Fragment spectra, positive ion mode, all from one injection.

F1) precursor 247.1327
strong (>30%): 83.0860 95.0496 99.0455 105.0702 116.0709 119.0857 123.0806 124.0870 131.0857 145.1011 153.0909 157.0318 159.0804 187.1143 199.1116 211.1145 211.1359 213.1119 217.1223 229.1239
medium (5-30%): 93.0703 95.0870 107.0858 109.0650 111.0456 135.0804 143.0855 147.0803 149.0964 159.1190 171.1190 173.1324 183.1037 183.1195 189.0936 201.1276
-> Precursor loses H2O to 229.1239, CH2O to 217.1223, CH2O2 to 201.1276, C2H2O3 to 173.1324. By mass alone: 173.1324 C13H17+, 149.0964 C10H13O+, 145.1011 C11H13+, 143.0855 C11H11+, 135.0804 C9H11O+, 131.0857 C10H11+, 124.0870 C6H10N3+, 123.0806 C8H11O+, 119.0857 C9H11+, 109.0650 C7H9O+, 107.0858 C8H11+, 105.0702 C8H9+, 95.0496 C6H7O+, 93.0703 C7H9+, 83.0860 C6H11+. No formula scored well. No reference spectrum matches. Eluted at 133 s.

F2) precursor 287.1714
strong (>30%): 209.1283 [C11H17N2O2+ (loss of CH6N2O2)] 227.1387 [C11H19N2O3+ (loss of CH4N2O)]
medium (5-30%): 95.0859 [C7H11+] 140.1069 [C8H14NO+] 149.0961 [C10H13O+] 154.1225 [C9H16NO+] 158.1174 [C8H16NO2+] 166.1225 [C10H16NO+] 184.1330 [C10H18NO2+] 201.1231 [C9H17N2O3+ (loss of C3H6N2O)] 210.1317 228.1417
weak (<5%): 123.0805 [C8H11O+] 287.1721 [C12H23N4O4+ precursor]
-> Tentative composition C12H23N4O4+. This spectrum alone may not be enough to confirm it. Eluted at 134 s.

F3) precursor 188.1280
strong (>30%): 125.0961 [C8H13O+ (loss of CH5NO2)] 170.1174 [C9H16NO2+ (loss of H2O)]
medium (5-30%): 79.0548 [C6H7+] 83.0860 [C6H11+] 93.0703 [C7H9+ (loss of C2H9NO3)] 97.1015 [C7H13+ (loss of C2H5NO3)] 107.0858 [C8H11+ (loss of CH7NO3)] 111.0806 [C7H11O+ (loss of C2H7NO2)] 124.1122 [C8H14N+ (loss of CH2O2 + H2O)] 135.0804 [C9H11O+ (loss of 2 H2O + NH3)] 142.1226 [C8H16NO+ (loss of CH2O2)] 152.1068 [C9H14NO+ (loss of 2 H2O)] 153.0908 [C9H13O2+ (loss of H2O + NH3)] 171.1015 [C9H15O3+ (loss of NH3)] 171.1207
weak (<5%): 126.0995 154.0942
-> [M+H]+ of C9H17NO3; best candidate, uncertain: 9-amino-9-oxononanoic acid, NC(=O)CCCCCCCC(=O)O. Eluted at 134 s.
Structure candidates for C9H17NO3 [M+H]+, most likely first: 9-amino-9-oxononanoic acid, NC(=O)CCCCCCCC(=O)O, p=53% | 8-amino-7-oxononanoic acid, CC(N)C(=O)CCCCCC(=O)O, p=7% | 8-amino-2-methyl-8-oxooctanoic acid, CC(CCCCCC(N)=O)C(=O)O, p=5% | not listed, p=35%

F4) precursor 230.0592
strong (>30%): 157.0316 [C7H9O2S+ (loss of CH3N3O)]
medium (5-30%): 91.0546 [C7H7+] 93.0703 [C7H9+] 109.0650 [C7H9O+] 119.0604 [C7H7N2+] 139.0211 [C7H7OS+ (loss of CH5N3O2)] 155.0160 [C7H7O2S+ (loss of CH5N3O)] 158.0350 196.1330 214.1435
weak (<5%): 159.0269 187.0536
-> [M+H]+ of C8H11N3O3S; best candidate, uncertain: [(4-methylphenyl)sulfonylamino]urea, Cc1ccc(S(=O)(=O)NNC(N)=O)cc1. Class: Benzene and substituted derivatives. Eluted at 135 s.
Structure candidates for C8H11N3O3S [M+H]+, most likely first: [(4-methylphenyl)sulfonylamino]urea, Cc1ccc(S(=O)(=O)NNC(N)=O)cc1, p=52% | 1-amino-1-(4-methylphenyl)sulfonylurea, Cc1ccc(S(=O)(=O)N(N)C(N)=O)cc1, p=4% | not listed, p=44%

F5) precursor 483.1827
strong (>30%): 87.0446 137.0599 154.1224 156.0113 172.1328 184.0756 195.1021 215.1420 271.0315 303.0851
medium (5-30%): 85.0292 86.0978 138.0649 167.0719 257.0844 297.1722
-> By mass alone: 87.0446 C4H7O2+, 85.0292 C4H5O2+. No formula scored well. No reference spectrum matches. Eluted at 136 s.

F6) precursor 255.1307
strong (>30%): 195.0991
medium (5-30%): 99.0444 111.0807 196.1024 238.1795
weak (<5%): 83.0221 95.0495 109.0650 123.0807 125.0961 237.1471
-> By mass alone: 111.0807 C7H11O+, 99.0444 C5H7O2+. No formula scored well. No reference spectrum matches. Eluted at 137 s.

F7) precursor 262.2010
strong (>30%): 127.0754 [C7H11O2+] 209.1534 [C13H21O2+ (loss of 2 H2O + NH3)]
medium (5-30%): 83.0497 [C5H7O+] 93.0703 [C7H9+] 99.0444 [C5H7O2+] 99.0808 [C6H11O+] 107.0870 109.0651 [C7H9O+] 109.1014 [C8H13+] 123.0805 [C8H11O+] 125.0963 [C8H13O+] 128.0787 133.1012 [C10H13+] 145.0647 151.1119 [C10H15O+] 153.0909 163.1115 [C11H15O+ (loss of C2H13NO3)] 167.1065 [C10H15O2+ (loss of C3H13NO2)] 173.1351 181.1221 [C11H17O2+ (loss of C2H11NO2)] 187.0751 191.1457 203.0733 210.1571 227.1276 245.1167
weak (<5%): 81.0704 [C6H9+] 85.0661 111.0808 [C7H11O+] 121.1014 [C9H13+] 127.1132 135.0807 [C9H11O+] 191.1063 203.1095 209.1216 227.1634
-> Likely formula C13H24O4 ([M+NH4]+, ion C13H28NO4+). Eluted at 137 s.

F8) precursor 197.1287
strong (>30%): 137.0960 [C9H13O+ (loss of CH4N2O)] 154.1225 [C9H16NO+ (loss of HNCO)]
medium (5-30%): 93.0703 [C7H9+] 95.0495 [C6H7O+] 109.1014 [C8H13+ (loss of C2H4N2O2)] 119.0856 [C9H11+ (loss of CH6N2O2)] 138.0994 140.0466 153.0908 [C9H13O2+ (loss of CH4N2)] 155.0702 155.1260 197.1287 [C10H17N2O2+ precursor]
weak (<5%): 81.0704 91.0546 95.0859 [C7H11+] 123.0442 [C7H7O2+ (loss of C3H10N2)] 180.1012
-> Likely formula C10H16N2O2 ([M+H]+, ion C10H17N2O2+). Eluted at 138 s.

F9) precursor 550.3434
strong (>30%): 89.0602 [C4H9O2+] 133.0859 [C6H13O3+]
medium (5-30%): 84.0821 86.0969 87.0445 [C4H7O2+] 101.0601 [C5H9O2+] 131.0720 134.0912 145.0859 [C7H13O3+] 177.1121 [C8H17O4+] 181.0494 [C9H9O4+] 189.1147 195.1257 239.1520 267.1564 307.1195 307.1566 371.1551 533.3175 [C23H49O13+ (loss of NH3)] 534.3191
weak (<5%): 90.0644 129.1030 268.1648
-> Tentatively OCCOCCOCCOCC(COCCOCCO)(COCCOCCO)COCCOCCO or a related isomer (C23H48O13, [M+NH4]+). Eluted at 139 s.

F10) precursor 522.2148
strong (>30%): 211.0963 [C11H15O4+]
medium (5-30%): 89.0601 [C4H9O2+] 90.0645 133.0860 [C6H13O3+] 134.0910 151.0410 181.0494 [C9H9O4+] 212.1030 267.1561
weak (<5%): 85.0297 86.0969 87.0446 [C4H7O2+] 137.0613 163.0774 177.1147 279.1243 325.1483 504.3197
-> Tentative composition C22H36NO13+. Eluted at 140 s.

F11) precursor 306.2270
strong (>30%): 143.0702 [C7H11O3+] 167.0678 181.0492 289.1462
medium (5-30%): 81.0705 [C6H9+] 83.0496 [C5H7O+] 85.0299 87.0454 89.0601 [C4H9O2+] 93.0702 [C7H9+] 95.0495 [C6H7O+] 95.0861 [C7H11+] 97.0653 [C6H9O+] 99.0455 101.0612 103.0404 107.0860 [C8H11+] 109.0651 [C7H9O+] 111.0819 119.0871 123.0806 [C8H11O+] 125.0598 [C7H9O2+] 125.0965 [C8H13O+] 127.0406 127.0756 [C7H11O2+] 133.0860 [C6H13O3+] 133.1028 143.1084 149.0982 151.0771 153.0913 [C9H13O2+] 207.1409 243.1587 [C13H23O4+ (loss of C2H9NO)] 249.1094 290.1506 290.1808
-> Tentative composition C15H32NO5+. This ion alone may not settle the call. Eluted at 150 s.

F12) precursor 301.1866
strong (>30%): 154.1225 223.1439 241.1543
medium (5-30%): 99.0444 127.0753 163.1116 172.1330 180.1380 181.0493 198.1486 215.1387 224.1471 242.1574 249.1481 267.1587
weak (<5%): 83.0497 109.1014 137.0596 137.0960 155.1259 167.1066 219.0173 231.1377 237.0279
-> By mass alone: 99.0444 C5H7O2+. Tentative formulas, best first: C13H25N4O4+ (score 0.28, explains 79%). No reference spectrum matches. Eluted at 154 s.

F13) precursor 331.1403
strong (>30%): 101.0600 [C5H9O2+] 111.0443 [C6H7O2+] 129.0546 [C6H9O3+] 137.0596 [C8H9O2+] 147.0650 [C6H11O4+] 163.0751 [C10H11O2+] 185.0807 [C9H13O4+] 331.1402 [C15H23O8+ precursor]
medium (5-30%): 83.0497 [C5H7O+] 95.0495 [C6H7O+] 95.0859 [C7H11+] 99.0444 [C5H7O2+] 109.0653 [C7H9O+] 111.0819 123.0806 [C8H11O+] 133.1014 [C10H13+] 149.0596 [C9H9O2+] 151.0390 [C8H7O3+] 151.0752 [C9H11O2+] 153.0929 164.0785 167.0702 [C9H11O3+] 189.0908 [C12H13O2+] 191.1064 [C12H15O2+] 203.0909 [C9H15O5+] 207.1044 209.1203 211.0758 [C14H11O2+] 227.1310 228.1952 237.0905 251.1638 277.1259 281.1492 295.1689 313.1809
-> Likely formula C15H22O8 ([M+H]+, ion C15H23O8+). Eluted at 158 s.

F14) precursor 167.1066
strong (>30%): 84.9602 85.0653 [C5H9O+ (loss of C5H6O)] 107.0858 [C8H11+ (loss of C2H4O2)] 109.0651 [C7H9O+ (loss of C3H6O)]
medium (5-30%): 79.0548 [C6H7+ (loss of C4H8O2)] 81.0704 [C6H9+ (loss of C4H6O2)] 86.0686 91.0547 [C7H7+ (loss of C3H8O2)] 93.0703 [C7H9+ (loss of C3H6O2)] 95.0860 [C7H11+ (loss of C3H4O2)] 102.9706 105.0701 [C8H9+ (loss of C2H6O2)] 111.0443 [C6H7O2+ (loss of C4H8)] 120.9810 121.1013 [C9H13+ (loss of CH2O2)] 123.0805 [C8H11O+ (loss of C2H4O)] 125.0600 [C7H9O2+ (loss of C3H6)] 125.0962 [C8H13O+ (loss of C2H2O)] 131.0855 [C10H11+ (loss of 2 H2O)] 139.1117 [C9H15O+ (loss of CO)] 141.0546 149.0960 [C10H13O+ (loss of H2O)] 167.1065 [C10H15O2+ precursor]
weak (<5%): 97.0652 [C6H9O+ (loss of C4H6O)] 97.1016 [C7H13+ (loss of C3H2O2)] 109.0288 109.1014 143.9967 151.0753
-> Likely formula C10H14O2 ([M+H]+, ion C10H15O2+). Eluted at 161 s.

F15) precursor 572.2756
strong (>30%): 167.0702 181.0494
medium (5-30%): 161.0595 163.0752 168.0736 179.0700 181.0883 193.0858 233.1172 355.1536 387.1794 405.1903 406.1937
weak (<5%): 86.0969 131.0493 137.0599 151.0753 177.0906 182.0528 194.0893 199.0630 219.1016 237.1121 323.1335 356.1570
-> Tentative formulas, best first: C33H38N3O6+ (score 0.15, explains 92%). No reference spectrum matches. Eluted at 161 s.

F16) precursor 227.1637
strong (>30%): 97.1016 [C7H13+] 109.1015 [C8H13+] 125.0962 [C8H13O+] 168.1381 186.1487
medium (5-30%): 79.0548 [C6H7+] 81.0704 [C6H9+] 83.0860 [C6H11+] 85.0653 [C5H9O+] 93.0703 [C7H9+] 95.0860 [C7H11+] 97.0652 [C6H9O+] 99.0444 [C5H7O2+] 99.0807 [C6H11O+] 101.0601 [C5H9O2+] 107.0859 [C8H11+] 109.0651 [C7H9O+] 111.0807 [C7H11O+] 119.0857 [C9H11+] 121.1012 [C9H13+] 123.0806 [C8H11O+] 123.1168 [C9H15+] 127.1118 [C8H15O+] 133.1012 [C10H13+ (loss of C3H10O3)] 135.0804 149.0960 [C10H13O+ (loss of C3H10O2)] 149.1323 [C11H17+ (loss of C2H6O3)] 151.1117 [C10H15O+ (loss of C3H8O2)] 153.0909 [C9H13O2+ (loss of C4H10O)] 163.1117 [C11H15O+ (loss of C2H8O2)] 171.1015 [C9H15O3+ (loss of C4H8)] 173.1321 [C13H17+ (loss of 3 H2O)] 189.1119 191.1064 191.1430 [C13H19O+ (loss of 2 H2O)] 209.1533 [C13H21O2+ (loss of H2O)]
-> Likely formula C13H22O3 ([M+H]+, ion C13H23O3+). Eluted at 162 s.

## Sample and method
Study organism: Bike
Acquired on: Q Exactive
Preparation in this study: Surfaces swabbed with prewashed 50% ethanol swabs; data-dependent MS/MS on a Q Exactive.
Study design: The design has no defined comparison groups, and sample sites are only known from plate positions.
This injection: extract: 50% ethanol swab; setting: bike and helmet surfaces; material: swab of bike, helmet or lock surface
Data set: Wide MS Course Human Habitat Group 1
Repository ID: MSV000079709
